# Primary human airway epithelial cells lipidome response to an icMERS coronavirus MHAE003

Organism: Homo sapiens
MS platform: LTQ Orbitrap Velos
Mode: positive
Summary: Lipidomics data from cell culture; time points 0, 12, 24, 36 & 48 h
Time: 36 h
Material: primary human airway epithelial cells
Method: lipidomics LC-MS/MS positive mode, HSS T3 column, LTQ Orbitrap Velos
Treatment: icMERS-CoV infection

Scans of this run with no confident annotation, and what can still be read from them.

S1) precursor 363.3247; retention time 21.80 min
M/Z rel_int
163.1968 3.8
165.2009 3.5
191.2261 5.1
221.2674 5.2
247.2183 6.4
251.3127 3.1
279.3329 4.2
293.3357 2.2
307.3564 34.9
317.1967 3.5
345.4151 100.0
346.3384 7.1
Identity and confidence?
Ion formula probably C24H43O2+. A better scan would help confirm this. Much of the strong signal is not assigned to this ion.

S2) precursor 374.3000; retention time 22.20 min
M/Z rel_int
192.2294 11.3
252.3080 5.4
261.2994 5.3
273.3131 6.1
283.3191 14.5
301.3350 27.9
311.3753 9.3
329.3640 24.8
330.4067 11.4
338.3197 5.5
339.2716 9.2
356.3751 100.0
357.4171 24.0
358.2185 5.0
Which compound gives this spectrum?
Ion formula probably C22H41NNaO2+. This ion alone may not settle the call.

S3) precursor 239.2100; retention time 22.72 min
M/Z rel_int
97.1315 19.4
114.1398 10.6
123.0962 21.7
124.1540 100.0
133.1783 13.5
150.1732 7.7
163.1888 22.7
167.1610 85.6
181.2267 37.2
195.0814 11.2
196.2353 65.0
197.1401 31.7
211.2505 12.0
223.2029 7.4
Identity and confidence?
Ion formula probably C14H27N2O+. A better scan would help confirm this. Much of the strong signal is not assigned to this ion.

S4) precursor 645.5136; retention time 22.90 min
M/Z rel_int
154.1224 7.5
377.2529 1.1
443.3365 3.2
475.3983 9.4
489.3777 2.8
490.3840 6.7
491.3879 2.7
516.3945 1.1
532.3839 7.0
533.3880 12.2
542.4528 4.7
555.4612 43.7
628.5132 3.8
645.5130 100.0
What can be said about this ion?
Likely inorganic or metal-containing ion. A better scan would help confirm this. (p = 0.68)

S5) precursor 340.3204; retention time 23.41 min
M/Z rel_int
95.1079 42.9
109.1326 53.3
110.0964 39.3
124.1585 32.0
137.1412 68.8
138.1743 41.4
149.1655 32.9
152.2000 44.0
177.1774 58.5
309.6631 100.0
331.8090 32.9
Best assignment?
The ion is C21H42NO2+. A better scan would help confirm this. Much of the strong signal is not assigned to this ion.

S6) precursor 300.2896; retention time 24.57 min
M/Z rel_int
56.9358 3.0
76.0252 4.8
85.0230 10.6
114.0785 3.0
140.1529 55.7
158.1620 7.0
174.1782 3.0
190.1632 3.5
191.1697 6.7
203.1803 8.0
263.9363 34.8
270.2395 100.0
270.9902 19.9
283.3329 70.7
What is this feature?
The ion is C18H38NO2+. Much of the strong signal is not assigned to this ion.

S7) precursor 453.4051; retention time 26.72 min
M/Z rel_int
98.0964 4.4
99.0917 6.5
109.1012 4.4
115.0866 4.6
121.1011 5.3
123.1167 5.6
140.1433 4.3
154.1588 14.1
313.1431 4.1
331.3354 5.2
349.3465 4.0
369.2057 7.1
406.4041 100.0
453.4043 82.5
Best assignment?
By mass alone: 154.1588 C10H20N+, 123.1167 C9H15+, 121.1011 C9H13+, 99.0917 C5H11N2+. Ranked ion formulas (unconfirmed): C27H53N2O3+ (87% of fragment height). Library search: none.

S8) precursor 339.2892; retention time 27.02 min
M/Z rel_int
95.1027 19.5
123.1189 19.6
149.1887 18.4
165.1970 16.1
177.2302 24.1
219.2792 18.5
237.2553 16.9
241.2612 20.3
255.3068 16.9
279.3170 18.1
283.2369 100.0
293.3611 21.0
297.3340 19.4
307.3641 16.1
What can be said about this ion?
The ion is C21H39O3+. A better scan would help confirm this. Much of the strong signal is not assigned to this ion.

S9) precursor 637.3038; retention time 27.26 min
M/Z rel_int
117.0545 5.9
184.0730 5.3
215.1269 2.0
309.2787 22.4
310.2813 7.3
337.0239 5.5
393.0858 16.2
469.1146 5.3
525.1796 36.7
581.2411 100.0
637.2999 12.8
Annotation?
Tentatively CC(C)(C)c1ccc(OP2(=O)OCC3(CO2)COP(=O)(Oc2ccc(C(C)(C)C)cc2C(C)(C)C)OC3)c(C(C)(C)C)c1 (C33H50O8P2, [M+H]+). A better scan would help confirm this. (p = 0.54).
Peak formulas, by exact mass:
637.2999 precursor
581.2411 C29H43O8P2+ loss of C4H8
525.1796 C25H35O8P2+
469.1146 C21H27O8P2+
393.0858 C15H23O8P2+
309.2787 C20H37O2+
117.0545 C5H9O3+
Candidates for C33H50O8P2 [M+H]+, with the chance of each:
CC(C)(C)c1ccc(OP2(=O)OCC3(CO2)COP(=O)(Oc2ccc(C(C)(C)C)cc2C(C)(C)C)OC3)c(C(C)(C)C)c1 0.54
not listed 0.46

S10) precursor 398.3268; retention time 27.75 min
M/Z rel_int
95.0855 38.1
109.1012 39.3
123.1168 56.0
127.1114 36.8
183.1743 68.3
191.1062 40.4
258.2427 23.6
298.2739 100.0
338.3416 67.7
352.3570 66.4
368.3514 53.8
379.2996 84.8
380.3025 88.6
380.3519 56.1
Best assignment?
By mass alone: 123.1168 C9H15+, 109.1012 C8H13+, 95.0855 C7H11+. No confident formula. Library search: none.

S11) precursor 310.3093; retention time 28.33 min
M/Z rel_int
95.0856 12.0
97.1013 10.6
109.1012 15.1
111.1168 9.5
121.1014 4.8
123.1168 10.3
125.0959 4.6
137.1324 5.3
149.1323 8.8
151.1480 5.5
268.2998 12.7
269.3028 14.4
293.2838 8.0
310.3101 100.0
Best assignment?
Ion formula probably C20H40NO+. (p = 0.83).
Peak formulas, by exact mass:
310.3101 precursor
293.2838 C20H37O+ loss of NH3
268.2998 C18H38N+ loss of C2H2O
151.1480 C11H19+
149.1323 C11H17+
137.1324 C10H17+
125.0959 C8H13O+
123.1168 C9H15+
121.1014 C9H13+
111.1168 C8H15+
109.1012 C8H13+
97.1013 C7H13+
95.0856 C7H11+

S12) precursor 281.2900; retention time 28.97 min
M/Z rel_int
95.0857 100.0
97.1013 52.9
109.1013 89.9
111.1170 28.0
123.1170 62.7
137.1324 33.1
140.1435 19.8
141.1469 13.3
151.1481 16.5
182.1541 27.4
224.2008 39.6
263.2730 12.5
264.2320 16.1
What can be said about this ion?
No confident formula. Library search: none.

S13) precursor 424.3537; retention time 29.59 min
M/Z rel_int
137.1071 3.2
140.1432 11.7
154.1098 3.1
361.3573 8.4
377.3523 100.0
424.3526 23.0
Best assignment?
By mass alone: 140.1432 C9H18N+. Ranked ion formulas (unconfirmed): C24H46N3O3+ (94% of fragment height). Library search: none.

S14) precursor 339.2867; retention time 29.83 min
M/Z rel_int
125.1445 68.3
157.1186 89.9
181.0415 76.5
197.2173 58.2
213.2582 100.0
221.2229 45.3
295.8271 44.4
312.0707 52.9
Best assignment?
Ion formula probably C21H39O3+. A better scan would help confirm this. Much of the strong signal is not assigned to this ion.

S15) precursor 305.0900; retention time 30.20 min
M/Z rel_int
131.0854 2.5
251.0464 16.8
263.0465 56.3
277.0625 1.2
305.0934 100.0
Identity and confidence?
Ranked ion formulas (unconfirmed): C18H13N2O3+ (84% of fragment height). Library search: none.

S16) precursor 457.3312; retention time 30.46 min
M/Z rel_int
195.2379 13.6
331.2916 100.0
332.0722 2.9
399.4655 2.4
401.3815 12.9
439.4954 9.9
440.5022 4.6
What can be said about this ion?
Ion formula probably C29H45O4+. A better scan would help confirm this. Much of the strong signal is not assigned to this ion.

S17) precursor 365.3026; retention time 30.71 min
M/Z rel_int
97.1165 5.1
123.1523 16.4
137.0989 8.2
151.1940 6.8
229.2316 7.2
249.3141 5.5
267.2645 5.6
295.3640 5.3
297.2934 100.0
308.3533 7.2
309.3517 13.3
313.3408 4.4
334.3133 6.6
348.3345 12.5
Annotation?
Ion formula probably C23H41O3+. A better scan would help confirm this.

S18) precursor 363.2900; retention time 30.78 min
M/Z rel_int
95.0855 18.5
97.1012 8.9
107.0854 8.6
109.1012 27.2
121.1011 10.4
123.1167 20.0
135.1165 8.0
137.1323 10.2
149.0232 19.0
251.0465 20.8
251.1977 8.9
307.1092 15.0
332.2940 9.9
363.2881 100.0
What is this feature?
By mass alone: 137.1323 C10H17+, 135.1165 C10H15+, 123.1167 C9H15+, 121.1011 C9H13+, 109.1012 C8H13+, 107.0854 C8H11+, 97.1012 C7H13+, 95.0855 C7H11+. No confident formula. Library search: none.

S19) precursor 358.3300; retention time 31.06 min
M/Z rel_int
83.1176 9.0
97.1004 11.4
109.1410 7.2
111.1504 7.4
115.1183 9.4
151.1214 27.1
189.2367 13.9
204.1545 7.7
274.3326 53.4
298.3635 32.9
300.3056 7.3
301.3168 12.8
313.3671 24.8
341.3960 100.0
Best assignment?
Ion formula probably C21H44NO3+.

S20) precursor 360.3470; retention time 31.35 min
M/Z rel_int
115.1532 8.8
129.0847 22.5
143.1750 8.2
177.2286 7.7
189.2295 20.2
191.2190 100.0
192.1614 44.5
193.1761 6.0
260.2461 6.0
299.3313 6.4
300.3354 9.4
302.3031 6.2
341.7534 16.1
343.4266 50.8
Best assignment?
Ion formula probably C21H46NO3+. Much of the strong signal is not assigned to this ion.

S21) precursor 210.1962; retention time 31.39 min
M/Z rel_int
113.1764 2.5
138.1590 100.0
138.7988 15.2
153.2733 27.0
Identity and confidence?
The ion is C12H24N3+. A better scan would help confirm this. Much of the strong signal is not assigned to this ion.

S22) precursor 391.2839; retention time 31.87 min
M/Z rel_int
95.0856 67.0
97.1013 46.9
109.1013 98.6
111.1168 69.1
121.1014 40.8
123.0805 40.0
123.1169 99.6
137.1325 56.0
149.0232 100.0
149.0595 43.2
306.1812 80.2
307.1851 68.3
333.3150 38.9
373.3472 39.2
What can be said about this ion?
Ion formula probably C24H39O4+. (p = 0.88).
Peak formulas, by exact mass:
306.1812 C18H26O4+•
149.0595 C9H9O2+
149.0232 C8H5O3+
137.1325 C10H17+
123.1169 C9H15+
123.0805 C8H11O+
121.1014 C9H13+
111.1168 C8H15+
109.1013 C8H13+
97.1013 C7H13+
95.0856 C7H11+

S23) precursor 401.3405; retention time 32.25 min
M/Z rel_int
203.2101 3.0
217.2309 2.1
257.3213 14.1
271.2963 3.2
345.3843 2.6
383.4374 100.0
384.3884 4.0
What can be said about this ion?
The ion is C27H45O2+. A better scan would help confirm this. Much of the strong signal is not assigned to this ion.

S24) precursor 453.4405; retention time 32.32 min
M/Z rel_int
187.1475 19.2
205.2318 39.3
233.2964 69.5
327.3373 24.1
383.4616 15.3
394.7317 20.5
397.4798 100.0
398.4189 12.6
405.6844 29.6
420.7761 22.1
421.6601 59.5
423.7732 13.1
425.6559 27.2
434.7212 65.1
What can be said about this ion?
Ion formula probably C28H57N2O2+. This ion alone may not settle the call. Much of the strong signal is not assigned to this ion.

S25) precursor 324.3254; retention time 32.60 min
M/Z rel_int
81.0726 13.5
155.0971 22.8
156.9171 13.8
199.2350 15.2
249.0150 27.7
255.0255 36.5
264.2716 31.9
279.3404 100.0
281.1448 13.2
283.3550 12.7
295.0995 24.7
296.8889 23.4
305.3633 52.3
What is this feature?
Ion formula probably C21H42NO+. A better scan would help confirm this. Much of the strong signal is not assigned to this ion.

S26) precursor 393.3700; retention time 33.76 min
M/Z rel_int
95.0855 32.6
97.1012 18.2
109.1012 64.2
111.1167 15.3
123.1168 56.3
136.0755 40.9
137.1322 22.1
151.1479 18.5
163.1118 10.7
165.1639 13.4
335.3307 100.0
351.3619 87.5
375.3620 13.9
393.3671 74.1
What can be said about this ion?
Precursor loses H2O to 375.3620, C2H2O to 351.3619. Ranked ion formulas (unconfirmed): C26H49O2+ (87% of fragment height). If C26H49O2+: fragment formulas: 375.3620 C26H47O+, 351.3619 C24H47O+, 335.3307 C23H43O+, 165.1639 C12H21+, 163.1118 C11H15O+, 151.1479 C11H19+, 137.1322 C10H17+, 123.1168 C9H15+, 111.1167 C8H15+, 109.1012 C8H13+, 97.1012 C7H13+, 95.0855 C7H11+. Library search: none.

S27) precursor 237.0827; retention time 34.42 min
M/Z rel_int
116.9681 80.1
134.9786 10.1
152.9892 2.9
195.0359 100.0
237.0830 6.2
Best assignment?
Probably not a sample metabolite as such: calcium adduct ion, CaC8H21O3S+. (p = 0.93)

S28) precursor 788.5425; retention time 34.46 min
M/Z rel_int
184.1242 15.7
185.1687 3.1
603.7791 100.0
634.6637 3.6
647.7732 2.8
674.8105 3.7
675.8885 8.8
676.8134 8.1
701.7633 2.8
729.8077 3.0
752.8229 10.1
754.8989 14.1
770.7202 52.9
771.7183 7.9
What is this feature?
Ion formula probably C42H79NO10P+. Much of the strong signal is not assigned to this ion.

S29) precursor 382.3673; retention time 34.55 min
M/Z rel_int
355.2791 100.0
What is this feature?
Ion formula probably C24H48NO2+. Much of the strong signal is not assigned to this ion.
